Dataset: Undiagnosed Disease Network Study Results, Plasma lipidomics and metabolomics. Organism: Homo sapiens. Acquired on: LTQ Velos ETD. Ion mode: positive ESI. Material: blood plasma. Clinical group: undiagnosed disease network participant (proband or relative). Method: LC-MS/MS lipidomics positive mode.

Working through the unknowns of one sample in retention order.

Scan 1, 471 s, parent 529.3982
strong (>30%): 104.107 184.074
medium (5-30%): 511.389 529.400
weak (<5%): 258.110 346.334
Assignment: Neutral losses: H2O to 511.389. Candidate ion formulas, none certain: C32H53N2O4+ (89% of fragment height). Top candidate: [M+H]+ of C32H52N2O4. Assuming C32H53N2O4+: peaks explained: 511.389 C32H51N2O3+, 104.107 C5H14NO+.

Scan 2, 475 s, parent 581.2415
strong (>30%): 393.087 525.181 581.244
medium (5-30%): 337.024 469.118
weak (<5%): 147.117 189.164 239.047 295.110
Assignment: Neutral losses: C4H8 to 525.181. By mass alone: 147.117 C11H15+. Candidate ion formulas, none certain: C29H43O8P2+ (100% of fragment height).

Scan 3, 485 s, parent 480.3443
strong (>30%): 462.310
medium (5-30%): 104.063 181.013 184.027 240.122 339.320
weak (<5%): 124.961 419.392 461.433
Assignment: Ion formula probably C24H51NO6P+.

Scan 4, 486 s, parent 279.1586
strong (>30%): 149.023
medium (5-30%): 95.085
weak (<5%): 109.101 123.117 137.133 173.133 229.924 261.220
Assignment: Ion C16H23O4+, likely [M+H]+ of C16H22O4; structure open. Likely class: Benzene and substituted derivatives.
Chance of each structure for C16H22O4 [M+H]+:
  Dibutyl phthalate, CCCCOC(=O)c1ccccc1C(=O)OCCCC, p=30%
  Diisobutyl phthalate, CC(C)COC(=O)c1ccccc1C(=O)OCC(C)C, p=10%
  MEHP, CCCCC(CC)COC(=O)c1ccccc1C(=O)O, p=4%
  something else, p=56%
Peaks:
  149.023 = C8H5O3+
  137.133 = C10H17+
  123.117 = C9H15+
  109.101 = C8H13+
  95.085 = C7H11+

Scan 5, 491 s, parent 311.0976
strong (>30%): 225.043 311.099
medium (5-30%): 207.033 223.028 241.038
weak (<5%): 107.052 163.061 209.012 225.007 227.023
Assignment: Likely siloxane background ion.

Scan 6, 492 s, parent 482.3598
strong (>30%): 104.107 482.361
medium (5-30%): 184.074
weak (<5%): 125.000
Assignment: Probably LPC O-16:0, C24H52NO6P, as [M+H]+.
Peaks:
  482.361 = C24H53NO6P+ (precursor)
  184.074 = C5H15NO4P+
  125.000 = C2H6O4P+
  104.107 = C5H14NO+

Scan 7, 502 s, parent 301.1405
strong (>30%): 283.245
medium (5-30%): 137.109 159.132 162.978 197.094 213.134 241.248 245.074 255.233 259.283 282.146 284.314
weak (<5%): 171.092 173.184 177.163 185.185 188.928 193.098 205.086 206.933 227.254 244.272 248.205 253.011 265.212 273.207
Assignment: Ion formula C16H22NaO4+; adduct and structure open. Another ion of the same compound would help confirm this.

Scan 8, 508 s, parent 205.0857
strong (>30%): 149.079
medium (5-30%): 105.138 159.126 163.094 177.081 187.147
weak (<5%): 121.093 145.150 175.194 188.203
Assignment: Ion formula probably C12H13O3+. A better scan would help confirm this. Much of the strong signal is not assigned to this ion.
